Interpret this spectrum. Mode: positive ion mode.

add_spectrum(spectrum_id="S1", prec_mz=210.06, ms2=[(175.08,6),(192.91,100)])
Composition C6H12NO7+; not identified further. This scan alone may not settle the call. Elutes at 617 s. Energy setting: 35.

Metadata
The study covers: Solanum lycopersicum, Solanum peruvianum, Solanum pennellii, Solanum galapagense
Acquired on: LTQ-FT (Thermo Fisher Scientific)
This injection: tissue: fruit; organism: Solanum peruvianum; cultivar: LA3858
Title: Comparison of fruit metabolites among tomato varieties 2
